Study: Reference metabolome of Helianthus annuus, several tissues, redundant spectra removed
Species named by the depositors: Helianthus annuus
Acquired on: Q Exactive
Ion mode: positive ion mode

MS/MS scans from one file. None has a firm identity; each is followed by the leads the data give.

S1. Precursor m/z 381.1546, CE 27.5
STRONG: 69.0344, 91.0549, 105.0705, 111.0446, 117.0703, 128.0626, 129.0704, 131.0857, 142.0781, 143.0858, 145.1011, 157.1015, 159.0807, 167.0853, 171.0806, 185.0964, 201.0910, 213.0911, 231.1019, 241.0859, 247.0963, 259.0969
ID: Ion C19H25O8+, likely [M+H]+ of C19H24O8; structure open.
Fragment ions: 259.0969 C15H15O4+ | 247.0963 C14H15O4+ | 231.1019 C14H15O3+ | 213.0911 C14H13O2+ | 201.0910 C13H13O2+ | 185.0964 C13H13O+ | 171.0806 C12H11O+ | 167.0853 C13H11+ | 159.0807 C11H11O+ | 157.1015 C12H13+ | 145.1011 C11H13+ | 143.0858 C11H11+ | 142.0781 C11H10+• | 131.0857 C10H11+ | 129.0704 C10H9+ | 128.0626 C10H8+• | 117.0703 C9H9+ | 111.0446 C6H7O2+ | 105.0705 C8H9+ | 91.0549 C7H7+ | 69.0344 C4H5O+

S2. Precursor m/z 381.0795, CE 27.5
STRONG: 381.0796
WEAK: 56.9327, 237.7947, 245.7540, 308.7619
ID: Reads as inorganic or metal-containing ion.

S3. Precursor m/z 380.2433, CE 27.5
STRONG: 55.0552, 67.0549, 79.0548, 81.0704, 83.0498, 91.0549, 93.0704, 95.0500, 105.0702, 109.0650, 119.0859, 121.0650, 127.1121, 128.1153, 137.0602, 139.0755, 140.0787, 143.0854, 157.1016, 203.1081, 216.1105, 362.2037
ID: Tentative composition C21H34NO5+.
Fragment ions: 203.1081 C13H15O2+ | 157.1016 C12H13+ | 143.0854 C11H11+ | 139.0755 C8H11O2+ | 137.0602 C8H9O2+ | 127.1121 C8H15O+ | 121.0650 C8H9O+ | 119.0859 C9H11+ | 109.0650 C7H9O+ | 105.0702 C8H9+ | 95.0500 C6H7O+ | 93.0704 C7H9+ | 91.0549 C7H7+ | 83.0498 C5H7O+ | 81.0704 C6H9+ | 79.0548 C6H7+ | 67.0549 C5H7+ | 55.0552 C4H7+
